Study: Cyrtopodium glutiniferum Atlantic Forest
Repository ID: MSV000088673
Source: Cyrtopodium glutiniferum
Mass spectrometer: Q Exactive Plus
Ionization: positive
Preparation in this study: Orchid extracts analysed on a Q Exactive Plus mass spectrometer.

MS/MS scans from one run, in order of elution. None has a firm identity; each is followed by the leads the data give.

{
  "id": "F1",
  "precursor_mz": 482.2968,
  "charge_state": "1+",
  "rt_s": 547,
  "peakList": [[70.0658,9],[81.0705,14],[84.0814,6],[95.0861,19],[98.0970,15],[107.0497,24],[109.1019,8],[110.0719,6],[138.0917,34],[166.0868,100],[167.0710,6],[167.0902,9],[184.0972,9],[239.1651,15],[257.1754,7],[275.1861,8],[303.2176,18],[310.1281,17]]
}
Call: Tentative formulas, best first: C22H44NO10+, score 0.85. If C22H44NO10+: main product ions: 303.2176 C16H31O5+, 275.1861 C14H27O5+, 257.1754 C14H25O4+, 239.1651 C14H23O3+, 184.0972 C9H14NO3+, 167.0710 C9H11O3+, 166.0868 C9H12NO2+, 109.1019 C8H13+, 107.0497 C7H7O+, 95.0861 C7H11+, 81.0705 C6H9+. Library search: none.

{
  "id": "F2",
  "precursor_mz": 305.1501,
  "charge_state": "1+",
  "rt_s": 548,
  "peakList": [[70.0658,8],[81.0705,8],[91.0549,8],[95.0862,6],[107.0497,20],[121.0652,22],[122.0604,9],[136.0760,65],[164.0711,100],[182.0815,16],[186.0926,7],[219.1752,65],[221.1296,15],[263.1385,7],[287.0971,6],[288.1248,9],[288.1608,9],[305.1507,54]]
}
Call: Best ion formula, uncertain: C16H21N2O4+.
Fragment ions: 70.0658: C4H8N+ | 81.0705: C6H9+ | 91.0549: C7H7+ | 95.0862: C7H11+ | 107.0497: C7H7O+ | 121.0652: C8H9O+ | 122.0604: C7H8NO+ | 136.0760: C8H10NO+ | 164.0711: C9H10NO2+ | 182.0815: C9H12NO3+ | 186.0926: C12H12NO+ | 221.1296: C12H17N2O2+ | 288.1248: C16H18NO4+ | 305.1507: precursor

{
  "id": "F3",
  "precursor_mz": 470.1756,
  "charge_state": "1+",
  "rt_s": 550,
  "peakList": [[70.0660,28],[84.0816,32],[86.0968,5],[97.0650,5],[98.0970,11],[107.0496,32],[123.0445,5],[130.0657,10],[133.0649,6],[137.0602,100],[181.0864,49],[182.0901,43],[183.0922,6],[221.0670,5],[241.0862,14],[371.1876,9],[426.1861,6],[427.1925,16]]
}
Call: Small ions: 130.0657 C9H8N+, 123.0445 C7H7O2+, 107.0496 C7H7O+, 98.0970 C6H12N+, 86.0968 C5H12N+, 84.0816 C5H10N+. Often a marker: 84.0816 (lysine or pipecolate immonium); isomers are possible. No formula scored well. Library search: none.
